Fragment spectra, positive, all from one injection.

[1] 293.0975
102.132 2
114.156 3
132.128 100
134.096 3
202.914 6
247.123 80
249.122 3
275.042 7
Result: Best ion formula, uncertain: C10H17N2O8+. Another ion of the same compound would help confirm this. Some main peaks are unassigned, so the spectrum may be mixed. It comes off at 3.6 min.

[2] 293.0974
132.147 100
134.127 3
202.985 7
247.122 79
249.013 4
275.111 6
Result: Best ion formula, uncertain: C10H17N2O8+. Another ion of the same compound would help confirm this. Some main peaks are unassigned, so the spectrum may be mixed. It comes off at 3.6 min.

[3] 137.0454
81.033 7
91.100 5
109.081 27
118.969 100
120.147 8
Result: Best ion formula, uncertain: C4H9O5+. This scan alone may not settle the call. Some main peaks are unassigned, so the spectrum may be mixed. It comes off at 3.6 min.

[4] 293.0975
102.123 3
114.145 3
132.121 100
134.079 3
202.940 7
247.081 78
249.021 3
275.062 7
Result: Best ion formula, uncertain: C10H17N2O8+. Another ion of the same compound would help confirm this. Some main peaks are unassigned, so the spectrum may be mixed. It comes off at 3.6 min.

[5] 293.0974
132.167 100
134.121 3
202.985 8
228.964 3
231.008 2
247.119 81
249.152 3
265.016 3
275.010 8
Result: Likely metal adduct ion. This scan alone may not settle the call. (p = 0.81). It comes off at 3.7 min.

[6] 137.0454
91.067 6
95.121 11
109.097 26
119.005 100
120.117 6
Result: Best ion formula, uncertain: C5H5N4O+. This scan alone may not settle the call. Some main peaks are unassigned, so the spectrum may be mixed. It comes off at 3.7 min.

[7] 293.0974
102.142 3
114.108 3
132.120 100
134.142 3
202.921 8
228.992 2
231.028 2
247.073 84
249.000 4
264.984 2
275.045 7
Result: Best ion formula, uncertain: C10H17N2O8+. Another ion of the same compound would help confirm this. Some main peaks are unassigned, so the spectrum may be mixed. It comes off at 3.7 min.

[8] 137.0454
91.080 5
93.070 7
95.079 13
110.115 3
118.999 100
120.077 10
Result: Best ion formula, uncertain: C4H9O5+. This scan alone may not settle the call. Some main peaks are unassigned, so the spectrum may be mixed. It comes off at 3.7 min.

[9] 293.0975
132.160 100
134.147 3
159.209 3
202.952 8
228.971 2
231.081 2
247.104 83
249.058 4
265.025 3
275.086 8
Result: Likely metal adduct ion. This scan alone may not settle the call. (p = 0.79). It comes off at 3.7 min.

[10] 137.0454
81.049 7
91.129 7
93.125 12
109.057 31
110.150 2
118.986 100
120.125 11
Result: Best ion formula, uncertain: C5H5N4O+. This scan alone may not settle the call. Some main peaks are unassigned, so the spectrum may be mixed. It comes off at 3.7 min.

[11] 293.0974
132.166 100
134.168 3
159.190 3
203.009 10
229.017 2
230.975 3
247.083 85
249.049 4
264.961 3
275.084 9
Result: Likely metal adduct ion. This scan alone may not settle the call. (p = 0.80). It comes off at 3.7 min.

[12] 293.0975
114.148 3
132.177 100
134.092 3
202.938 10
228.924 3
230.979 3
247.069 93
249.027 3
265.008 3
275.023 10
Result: Best ion formula, uncertain: C10H17N2O8+. Another ion of the same compound would help confirm this. Some main peaks are unassigned, so the spectrum may be mixed. It comes off at 3.7 min.

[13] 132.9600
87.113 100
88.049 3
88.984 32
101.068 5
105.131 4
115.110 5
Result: Likely inorganic or metal-containing ion. This scan alone may not settle the call. (p = 0.78). It comes off at 3.7 min.

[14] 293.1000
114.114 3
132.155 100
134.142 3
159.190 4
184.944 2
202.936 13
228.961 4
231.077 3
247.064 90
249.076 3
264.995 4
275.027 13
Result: Best ion formula, uncertain: C10H17N2O8+. Another ion of the same compound would help confirm this. Some main peaks are unassigned, so the spectrum may be mixed. It comes off at 3.7 min.

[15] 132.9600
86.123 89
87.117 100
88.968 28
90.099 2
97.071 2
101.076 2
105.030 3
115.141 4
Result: Likely inorganic or metal-containing ion. This scan alone may not settle the call. (p = 0.78). It comes off at 3.7 min.

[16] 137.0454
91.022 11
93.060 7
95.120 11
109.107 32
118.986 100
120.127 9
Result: Best ion formula, uncertain: C5H5N4O+. This scan alone may not settle the call. Some main peaks are unassigned, so the spectrum may be mixed. It comes off at 3.8 min.

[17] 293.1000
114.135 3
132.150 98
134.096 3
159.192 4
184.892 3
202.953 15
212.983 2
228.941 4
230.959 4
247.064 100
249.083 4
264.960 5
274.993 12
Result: Best ion formula, uncertain: C10H17N2O8+. Another ion of the same compound would help confirm this. Some main peaks are unassigned, so the spectrum may be mixed. It comes off at 3.8 min.

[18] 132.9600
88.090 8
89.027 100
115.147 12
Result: Likely inorganic or metal-containing ion. This scan alone may not settle the call. (p = 0.78). It comes off at 3.8 min.

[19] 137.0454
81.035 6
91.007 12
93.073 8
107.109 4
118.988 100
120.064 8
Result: Best ion formula, uncertain: C5H5N4O+. This scan alone may not settle the call. Some main peaks are unassigned, so the spectrum may be mixed. It comes off at 3.8 min.

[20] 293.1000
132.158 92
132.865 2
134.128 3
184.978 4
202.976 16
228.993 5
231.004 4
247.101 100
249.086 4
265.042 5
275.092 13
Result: Best ion formula, uncertain: C10H17N2O8+. Another ion of the same compound would help confirm this. Some main peaks are unassigned, so the spectrum may be mixed. It comes off at 3.8 min.

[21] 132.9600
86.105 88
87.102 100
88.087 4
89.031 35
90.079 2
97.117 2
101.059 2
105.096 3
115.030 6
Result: Likely inorganic or metal-containing ion. This scan alone may not settle the call. (p = 0.78). It comes off at 3.8 min.

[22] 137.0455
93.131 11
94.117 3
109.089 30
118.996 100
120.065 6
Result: Best ion formula, uncertain: C5H5N4O+. This scan alone may not settle the call. Some main peaks are unassigned, so the spectrum may be mixed. It comes off at 3.8 min.

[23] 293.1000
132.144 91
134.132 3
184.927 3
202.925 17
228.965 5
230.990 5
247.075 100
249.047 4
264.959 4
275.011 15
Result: Best ion formula, uncertain: C10H17N2O8+. Another ion of the same compound would help confirm this. Some main peaks are unassigned, so the spectrum may be mixed. It comes off at 3.8 min.

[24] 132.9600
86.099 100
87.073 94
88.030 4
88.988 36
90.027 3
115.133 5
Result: Likely inorganic or metal-containing ion. This scan alone may not settle the call. (p = 0.78). It comes off at 3.8 min.

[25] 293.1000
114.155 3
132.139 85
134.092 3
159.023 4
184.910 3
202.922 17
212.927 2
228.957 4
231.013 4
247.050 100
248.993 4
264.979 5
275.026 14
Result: Best ion formula, uncertain: C10H17N2O8+. Another ion of the same compound would help confirm this. Some main peaks are unassigned, so the spectrum may be mixed. It comes off at 3.8 min.

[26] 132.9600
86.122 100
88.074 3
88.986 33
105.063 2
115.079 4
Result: Likely inorganic or metal-containing ion. This scan alone may not settle the call. (p = 0.78). It comes off at 3.8 min.

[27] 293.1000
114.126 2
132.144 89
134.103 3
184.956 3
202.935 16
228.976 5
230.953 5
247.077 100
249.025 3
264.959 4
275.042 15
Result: Best ion formula, uncertain: C10H17N2O8+. Another ion of the same compound would help confirm this. Some main peaks are unassigned, so the spectrum may be mixed. It comes off at 3.8 min.

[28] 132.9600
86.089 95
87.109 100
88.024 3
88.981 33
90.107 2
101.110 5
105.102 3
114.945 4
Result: Likely inorganic or metal-containing ion. This scan alone may not settle the call. (p = 0.78). It comes off at 3.8 min.

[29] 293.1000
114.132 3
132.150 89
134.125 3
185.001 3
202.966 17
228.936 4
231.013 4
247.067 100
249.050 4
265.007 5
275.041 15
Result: Best ion formula, uncertain: C10H17N2O8+. Another ion of the same compound would help confirm this. Some main peaks are unassigned, so the spectrum may be mixed. It comes off at 3.8 min.

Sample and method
Acquired on: LTQ Orbitrap Velos (Thermo Scientific)
Study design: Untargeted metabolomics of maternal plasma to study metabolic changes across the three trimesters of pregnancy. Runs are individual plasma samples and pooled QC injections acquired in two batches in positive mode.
Run details: run type: pooled QC
Data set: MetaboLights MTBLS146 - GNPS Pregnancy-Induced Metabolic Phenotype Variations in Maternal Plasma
